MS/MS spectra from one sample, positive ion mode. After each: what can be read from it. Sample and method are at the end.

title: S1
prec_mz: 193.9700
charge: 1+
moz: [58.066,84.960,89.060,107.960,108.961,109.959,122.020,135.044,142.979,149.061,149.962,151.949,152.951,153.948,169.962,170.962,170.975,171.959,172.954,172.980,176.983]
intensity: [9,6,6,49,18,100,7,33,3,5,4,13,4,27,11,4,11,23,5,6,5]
Reads as inorganic or metal-containing ion. It comes off at 0.2 min.

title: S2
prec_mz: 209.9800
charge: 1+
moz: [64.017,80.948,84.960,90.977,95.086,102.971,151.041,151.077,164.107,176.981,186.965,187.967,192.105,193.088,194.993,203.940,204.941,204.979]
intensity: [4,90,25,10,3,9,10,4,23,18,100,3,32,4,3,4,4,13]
Reads as inorganic or metal-containing ion. It comes off at 0.2 min.

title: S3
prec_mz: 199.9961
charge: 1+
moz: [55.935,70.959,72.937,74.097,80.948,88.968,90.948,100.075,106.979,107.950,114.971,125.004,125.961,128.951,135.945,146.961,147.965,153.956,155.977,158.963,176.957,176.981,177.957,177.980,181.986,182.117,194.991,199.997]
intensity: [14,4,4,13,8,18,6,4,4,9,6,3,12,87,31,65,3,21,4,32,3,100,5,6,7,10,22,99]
Reads as inorganic or metal-containing ion. It comes off at 0.2 min.

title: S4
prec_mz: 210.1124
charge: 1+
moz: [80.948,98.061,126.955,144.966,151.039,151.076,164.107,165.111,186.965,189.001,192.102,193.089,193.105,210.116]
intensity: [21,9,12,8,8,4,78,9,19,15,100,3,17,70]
Mass differences fit H2O to 192.102, CH2O2 to 164.107. Ranked ion formulas (unconfirmed): C11H16NO3+ (score 0.93, explains 40%). If right, neutral C11H15NO3, [M+H]+. Assuming C11H16NO3+: fragment formulas: 192.102 C11H14NO2+, 164.107 C10H14NO+, 151.039 C8H7O3+, 98.061 C5H8NO+. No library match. It comes off at 0.3 min.

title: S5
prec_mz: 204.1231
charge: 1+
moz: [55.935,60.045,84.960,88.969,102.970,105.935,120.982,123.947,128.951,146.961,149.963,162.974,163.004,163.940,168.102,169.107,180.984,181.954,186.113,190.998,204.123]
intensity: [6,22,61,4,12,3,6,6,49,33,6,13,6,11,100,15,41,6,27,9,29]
Tentative composition C9H18NO4+. Much of the strong signal is not assigned to this ion. It comes off at 0.3 min.

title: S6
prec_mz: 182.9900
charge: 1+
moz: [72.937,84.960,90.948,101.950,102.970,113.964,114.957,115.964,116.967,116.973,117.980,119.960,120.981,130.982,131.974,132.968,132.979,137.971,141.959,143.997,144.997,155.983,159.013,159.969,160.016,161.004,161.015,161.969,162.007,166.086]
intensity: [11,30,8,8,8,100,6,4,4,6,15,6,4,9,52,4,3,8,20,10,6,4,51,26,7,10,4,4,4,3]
Reads as inorganic or metal-containing ion. It comes off at 0.3 min.

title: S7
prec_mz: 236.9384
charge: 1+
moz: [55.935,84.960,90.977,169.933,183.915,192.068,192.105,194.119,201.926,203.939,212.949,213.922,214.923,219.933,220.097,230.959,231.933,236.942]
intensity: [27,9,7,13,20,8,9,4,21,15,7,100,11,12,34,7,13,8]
Reads as inorganic or metal-containing ion. It comes off at 0.3 min.

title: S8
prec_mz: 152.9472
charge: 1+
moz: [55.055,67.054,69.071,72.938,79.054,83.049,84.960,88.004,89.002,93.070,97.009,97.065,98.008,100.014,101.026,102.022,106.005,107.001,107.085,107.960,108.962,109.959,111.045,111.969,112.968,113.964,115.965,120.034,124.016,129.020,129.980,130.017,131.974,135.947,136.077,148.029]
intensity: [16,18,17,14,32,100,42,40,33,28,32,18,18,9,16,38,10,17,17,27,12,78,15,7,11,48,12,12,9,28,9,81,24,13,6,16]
No confident formula. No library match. It comes off at 0.2 min.

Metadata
Mass spectrometer: Q Exactive
Study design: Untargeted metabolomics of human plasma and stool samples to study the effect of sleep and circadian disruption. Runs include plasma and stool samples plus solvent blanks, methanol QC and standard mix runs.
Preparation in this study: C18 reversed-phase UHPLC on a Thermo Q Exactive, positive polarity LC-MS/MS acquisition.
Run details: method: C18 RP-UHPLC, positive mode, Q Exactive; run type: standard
Title: ONR HumanStudy
Keywords: Sleep
Accession: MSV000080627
